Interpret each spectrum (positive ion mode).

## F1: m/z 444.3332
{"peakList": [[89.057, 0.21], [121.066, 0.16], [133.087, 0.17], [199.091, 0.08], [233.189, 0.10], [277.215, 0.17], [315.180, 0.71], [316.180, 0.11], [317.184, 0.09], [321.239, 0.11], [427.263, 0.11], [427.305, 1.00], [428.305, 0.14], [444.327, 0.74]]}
Tentatively CC(C)(C)CC(C)(C)c1ccc(OCCOCCOCCOCCOCCO)cc1 (C24H42O6, [M+NH4]+). This scan alone may not settle the call. Confidence 0.61. RT = 7.5 min.
Peaks:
- 121.066 C8H9O+
- 233.189 C16H25O+
- 315.180 C16H27O6+
- 427.305 C24H43O6+
- 444.327 precursor
Candidates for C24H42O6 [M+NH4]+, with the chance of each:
- CC(C)(C)CC(C)(C)c1ccc(OCCOCCOCCOCCOCCO)cc1 0.61
- CCCCCC(C)(C)c1ccc(OCCOCCOCCOCCOCCO)cc1 0.04
- something else 0.35

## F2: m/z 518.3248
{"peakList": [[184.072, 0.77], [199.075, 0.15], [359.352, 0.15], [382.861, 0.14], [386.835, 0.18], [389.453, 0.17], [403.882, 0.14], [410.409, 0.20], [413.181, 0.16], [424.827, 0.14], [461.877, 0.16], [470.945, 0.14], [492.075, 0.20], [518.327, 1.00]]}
Tentative composition C26H49NO7P+. Some main peaks are unassigned, so the spectrum may be mixed. RT = 6.5 min

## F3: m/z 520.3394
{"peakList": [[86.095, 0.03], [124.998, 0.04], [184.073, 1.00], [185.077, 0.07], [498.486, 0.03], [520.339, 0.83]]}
Tentatively the lipid LPC 18:2 (C26H50NO7P, [M+H]+). This scan alone may not settle the call. Confidence 0.54. RT = 6.8 min

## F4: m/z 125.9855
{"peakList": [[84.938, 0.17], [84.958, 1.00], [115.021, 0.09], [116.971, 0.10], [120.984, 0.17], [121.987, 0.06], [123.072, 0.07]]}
Likely calcium adduct ion: CaC3H4NO2+. This scan alone may not settle the call. Confidence 0.86. RT = 6.9 min

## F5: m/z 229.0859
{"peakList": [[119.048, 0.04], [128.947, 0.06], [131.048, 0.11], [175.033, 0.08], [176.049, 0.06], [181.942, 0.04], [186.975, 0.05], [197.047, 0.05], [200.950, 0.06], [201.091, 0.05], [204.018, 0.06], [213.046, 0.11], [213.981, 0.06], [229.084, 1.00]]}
The ion is C14H13O3+. RT = 7.1 min

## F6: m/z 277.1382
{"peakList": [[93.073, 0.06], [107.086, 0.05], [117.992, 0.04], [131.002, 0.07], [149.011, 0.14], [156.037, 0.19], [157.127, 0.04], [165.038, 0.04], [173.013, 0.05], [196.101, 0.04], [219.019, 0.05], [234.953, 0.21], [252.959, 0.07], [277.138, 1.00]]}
Fragments with one fitting formula: 107.086 C8H11+. RT = 6.9 min

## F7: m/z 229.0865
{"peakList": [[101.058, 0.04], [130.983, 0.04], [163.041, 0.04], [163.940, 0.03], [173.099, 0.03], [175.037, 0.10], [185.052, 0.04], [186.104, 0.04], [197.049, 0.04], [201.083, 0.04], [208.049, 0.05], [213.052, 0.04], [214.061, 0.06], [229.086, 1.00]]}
Tentative composition C14H13O3+. RT = 7.1 min

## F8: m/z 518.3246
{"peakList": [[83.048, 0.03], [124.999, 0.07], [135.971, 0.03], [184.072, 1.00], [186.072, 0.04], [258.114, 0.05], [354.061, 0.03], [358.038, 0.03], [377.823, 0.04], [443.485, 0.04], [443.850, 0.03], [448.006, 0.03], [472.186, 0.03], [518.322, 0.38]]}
Tentatively the lipid LPC 18:3 (C26H48NO7P, [M+H]+). Confidence 0.58. RT = 6.4 min.
Peaks:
- 124.999 C2H6O4P+
- 184.072 C5H15NO4P+
- 518.322 precursor

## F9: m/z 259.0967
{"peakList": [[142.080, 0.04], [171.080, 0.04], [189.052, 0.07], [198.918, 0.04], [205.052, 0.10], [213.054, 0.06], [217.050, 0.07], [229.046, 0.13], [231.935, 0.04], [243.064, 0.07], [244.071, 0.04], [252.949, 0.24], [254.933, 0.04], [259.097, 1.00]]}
Tentative composition C15H15O4+. RT = 7.3 min

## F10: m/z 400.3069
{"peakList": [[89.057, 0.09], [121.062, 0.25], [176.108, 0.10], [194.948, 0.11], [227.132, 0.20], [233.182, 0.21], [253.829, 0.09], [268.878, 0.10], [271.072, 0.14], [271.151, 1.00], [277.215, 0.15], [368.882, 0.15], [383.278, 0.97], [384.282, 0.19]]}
Tentatively Triton X-45(n=4), CC(C)(C)CC(C)(C)c1ccc(OCCOCCOCCOCCO)cc1 (C22H38O5, [M+NH4]+). Likely class: Benzene and substituted derivatives. This scan alone may not settle the call. Confidence 0.65. RT = 7.5 min.
Peaks:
- 271.151 C14H23O5+
- 383.278 C22H39O5+
Candidates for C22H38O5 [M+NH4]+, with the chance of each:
- Triton X-45(n=4), CC(C)(C)CC(C)(C)c1ccc(OCCOCCOCCOCCO)cc1 0.65
- something else 0.35

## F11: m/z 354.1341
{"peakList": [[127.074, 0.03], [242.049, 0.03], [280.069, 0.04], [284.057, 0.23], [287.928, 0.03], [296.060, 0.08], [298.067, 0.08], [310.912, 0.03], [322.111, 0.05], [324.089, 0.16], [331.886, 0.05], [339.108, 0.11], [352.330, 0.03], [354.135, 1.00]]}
Tentative composition C20H20NO5+. RT = 6.6 min

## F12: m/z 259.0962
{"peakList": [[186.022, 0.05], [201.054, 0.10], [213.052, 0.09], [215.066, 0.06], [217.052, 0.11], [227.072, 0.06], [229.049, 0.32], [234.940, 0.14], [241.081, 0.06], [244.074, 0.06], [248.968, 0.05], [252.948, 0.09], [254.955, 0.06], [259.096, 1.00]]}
Likely formula C15H14O4 ([M+H]+, ion C15H15O4+). RT = 6.8 min

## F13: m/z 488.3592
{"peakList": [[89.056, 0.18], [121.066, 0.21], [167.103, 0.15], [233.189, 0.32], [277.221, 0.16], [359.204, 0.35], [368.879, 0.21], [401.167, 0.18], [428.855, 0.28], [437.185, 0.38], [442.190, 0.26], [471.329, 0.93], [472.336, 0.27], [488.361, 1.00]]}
Neutral losses: NH3 to 471.329. RT = 7.5 min

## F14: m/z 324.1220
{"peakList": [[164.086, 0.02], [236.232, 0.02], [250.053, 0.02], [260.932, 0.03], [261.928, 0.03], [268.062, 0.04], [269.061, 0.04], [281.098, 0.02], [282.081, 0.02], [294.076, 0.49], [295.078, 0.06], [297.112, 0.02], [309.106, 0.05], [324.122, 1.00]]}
Tentative composition C19H18NO4+. Confidence 0.60. RT = 6.6 min.
Peaks:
- 294.076 C17H12NO4+
- 297.112 C18H17O4+
- 324.122 precursor

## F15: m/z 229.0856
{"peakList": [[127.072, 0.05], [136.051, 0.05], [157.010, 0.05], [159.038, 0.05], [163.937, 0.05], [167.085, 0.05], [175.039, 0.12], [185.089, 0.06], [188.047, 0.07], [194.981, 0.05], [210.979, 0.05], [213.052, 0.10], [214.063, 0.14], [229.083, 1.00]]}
Formula candidates: C14H13O3+ (score 0.75, explains 45%). If C14H13O3+: fragments: 213.052 C13H9O3+, 175.039 C10H7O3+, 167.085 C13H11+. RT = 7.2 min

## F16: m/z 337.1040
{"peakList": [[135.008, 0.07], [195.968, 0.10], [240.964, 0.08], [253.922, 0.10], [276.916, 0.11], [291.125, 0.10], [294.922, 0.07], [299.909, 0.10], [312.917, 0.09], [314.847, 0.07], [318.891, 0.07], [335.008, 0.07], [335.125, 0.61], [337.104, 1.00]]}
Tentative composition C18H18NaO5+. Another ion of the same compound would help confirm this. RT = 6.8 min

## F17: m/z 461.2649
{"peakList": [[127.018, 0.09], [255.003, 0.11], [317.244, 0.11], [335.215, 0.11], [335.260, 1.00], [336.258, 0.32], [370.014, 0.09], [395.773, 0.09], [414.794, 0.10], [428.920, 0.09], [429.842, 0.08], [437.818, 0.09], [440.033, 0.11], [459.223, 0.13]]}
Likely formula C23H41O7P ([M+H]+, ion C23H42O7P+). This scan alone may not settle the call. Confidence 0.74. RT = 7.5 min.
Peaks:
- 317.244 C21H33O2+
- 335.260 C21H35O3+
Candidates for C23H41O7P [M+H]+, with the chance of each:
- CCC=CCC=CCC=CCCCCCCCC(=O)OCC(O)COP(=O)(O)OCC 0.27
- CCCCCC=CCC=CCC=CCCCCC(=O)OCC(O)COP(=O)(O)OCC 0.21
- something else 0.52

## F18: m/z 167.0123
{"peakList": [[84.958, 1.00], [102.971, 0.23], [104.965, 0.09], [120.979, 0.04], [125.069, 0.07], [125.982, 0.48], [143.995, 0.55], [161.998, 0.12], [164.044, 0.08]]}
Likely inorganic or metal-containing ion. Confidence 0.80. RT = 7.5 min

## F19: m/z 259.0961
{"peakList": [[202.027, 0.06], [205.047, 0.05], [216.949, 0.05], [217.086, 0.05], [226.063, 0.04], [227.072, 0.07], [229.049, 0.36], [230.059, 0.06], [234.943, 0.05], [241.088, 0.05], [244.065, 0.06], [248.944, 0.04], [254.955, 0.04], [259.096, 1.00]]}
Likely formula C15H14O4 ([M+H]+, ion C15H15O4+). Confidence 0.80. RT = 6.8 min.
Peaks:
- 217.086 C13H13O3+
- 229.049 C13H9O4+
- 259.096 precursor
Candidates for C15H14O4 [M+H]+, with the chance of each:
- 4-methoxy-8,8-dimethylpyrano[2,3-f]chromen-2-one, COc1cc(=O)oc2c3c(ccc12)OC(C)(C)C=C3 0.20
- 5-Methoxyseselin, COc1cc2c(c3oc(=O)ccc13)C=CC(C)(C)O2 0.08
- Luvangetin, COc1c2c(cc3ccc(=O)oc13)C=CC(C)(C)O2 0.04
- something else 0.68

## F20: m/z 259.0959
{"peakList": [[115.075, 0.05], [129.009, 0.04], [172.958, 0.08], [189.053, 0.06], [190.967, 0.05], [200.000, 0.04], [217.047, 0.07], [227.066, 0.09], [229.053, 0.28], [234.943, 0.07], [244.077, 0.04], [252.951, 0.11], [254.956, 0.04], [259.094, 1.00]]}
Tentative composition C15H15O4+. RT = 7.4 min

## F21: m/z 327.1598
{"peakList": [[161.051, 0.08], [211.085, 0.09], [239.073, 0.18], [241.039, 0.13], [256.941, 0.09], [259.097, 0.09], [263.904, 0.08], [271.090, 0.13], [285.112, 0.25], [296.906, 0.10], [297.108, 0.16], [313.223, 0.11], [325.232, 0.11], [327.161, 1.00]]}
Tentative composition C20H23O4+. RT = 6.4 min

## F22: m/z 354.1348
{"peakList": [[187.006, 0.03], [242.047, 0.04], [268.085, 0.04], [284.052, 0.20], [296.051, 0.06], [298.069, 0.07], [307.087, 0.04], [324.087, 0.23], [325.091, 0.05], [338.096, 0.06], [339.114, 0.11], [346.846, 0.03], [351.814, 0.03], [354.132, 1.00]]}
The ion is C20H20NO5+. This scan alone may not settle the call. RT = 6.6 min

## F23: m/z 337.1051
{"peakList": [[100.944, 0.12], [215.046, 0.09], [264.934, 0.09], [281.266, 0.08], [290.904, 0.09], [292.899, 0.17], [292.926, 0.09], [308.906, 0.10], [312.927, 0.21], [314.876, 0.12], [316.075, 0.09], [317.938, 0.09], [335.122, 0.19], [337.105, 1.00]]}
Tentative composition C18H18NaO5+. Another ion of the same compound would help confirm this. RT = 6.8 min

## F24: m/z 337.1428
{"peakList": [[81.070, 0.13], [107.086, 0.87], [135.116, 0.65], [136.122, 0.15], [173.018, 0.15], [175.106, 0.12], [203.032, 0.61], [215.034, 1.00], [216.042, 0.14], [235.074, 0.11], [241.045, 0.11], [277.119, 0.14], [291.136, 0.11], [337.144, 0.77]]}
Tentative composition C21H21O4+. Confidence 0.87. RT = 6.7 min.
Peaks:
- 81.070 C6H9+
- 107.086 C8H11+
- 135.116 C10H15+
- 203.032 C11H7O4+
- 215.034 C12H7O4+
- 235.074 C16H11O2+
- 277.119 C19H17O2+
- 291.136 C20H19O2+
- 337.144 precursor
Candidates, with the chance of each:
- 6',7'-Dihydroxybergamottin, CC(=CCOc1c2ccoc2cc2oc(=O)ccc12)CCC(O)C(C)(C)O as [M+H-2H2O]+ 0.22
- Anhydronotoptol, C=C(C)C=CCC(C)=CCOc1c2ccoc2cc2oc(=O)ccc12 as [M+H]+ 0.06
- Lansiumarin C, C=C(C)C(O)CCC(C)=CCOc1c2occc2cc2ccc(=O)oc12 as [M+H-H2O]+ 0.04
- something else 0.68

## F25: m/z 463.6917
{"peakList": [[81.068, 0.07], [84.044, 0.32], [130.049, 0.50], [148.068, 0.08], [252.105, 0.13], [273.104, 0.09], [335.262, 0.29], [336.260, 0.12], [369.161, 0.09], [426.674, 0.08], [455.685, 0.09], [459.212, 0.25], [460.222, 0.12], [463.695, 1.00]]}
Fragments with one fitting formula: 84.044 C4H6NO+. RT = 7.4 min

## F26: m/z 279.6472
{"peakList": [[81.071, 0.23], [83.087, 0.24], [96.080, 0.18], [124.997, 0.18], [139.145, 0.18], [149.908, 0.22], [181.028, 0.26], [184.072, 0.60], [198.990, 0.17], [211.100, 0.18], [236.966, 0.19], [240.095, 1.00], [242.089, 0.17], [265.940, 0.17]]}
No annotation. RT = 6.8 min

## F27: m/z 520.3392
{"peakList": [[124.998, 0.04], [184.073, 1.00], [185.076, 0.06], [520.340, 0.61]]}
Likely formula C26H50NO7P ([M+H]+, ion C26H51NO7P+). Likely class: Glycerophospholipids. Confidence 0.97. RT = 6.8 min.
Peaks:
- 184.073 C5H15NO4P+
- 520.340 precursor

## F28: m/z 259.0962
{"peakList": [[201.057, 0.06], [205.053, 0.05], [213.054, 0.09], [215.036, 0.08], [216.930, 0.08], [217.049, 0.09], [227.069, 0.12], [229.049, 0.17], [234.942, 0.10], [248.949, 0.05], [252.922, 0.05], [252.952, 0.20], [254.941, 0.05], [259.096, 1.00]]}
Tentative composition C15H15O4+. RT = 7.3 min

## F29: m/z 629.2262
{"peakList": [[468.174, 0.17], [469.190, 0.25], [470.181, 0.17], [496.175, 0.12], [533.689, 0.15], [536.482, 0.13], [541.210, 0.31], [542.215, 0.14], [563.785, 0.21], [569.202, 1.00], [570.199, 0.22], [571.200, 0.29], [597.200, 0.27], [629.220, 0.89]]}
Tentative composition C30H38NaO13+. This scan alone may not settle the call. RT = 7.2 min

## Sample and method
Species: Citrus sinensis
Instrument: maXis 4G
Preparation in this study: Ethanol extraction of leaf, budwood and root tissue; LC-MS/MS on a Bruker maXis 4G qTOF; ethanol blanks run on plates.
Run details: setting: orchard grove; strain: Ruby Red scion; extract: ethanol; disease rating: 4; health: Sick; material: Budwood; genotype: rootstock 897 (Cleo x Flying Dragon Trifoliate)
Dataset: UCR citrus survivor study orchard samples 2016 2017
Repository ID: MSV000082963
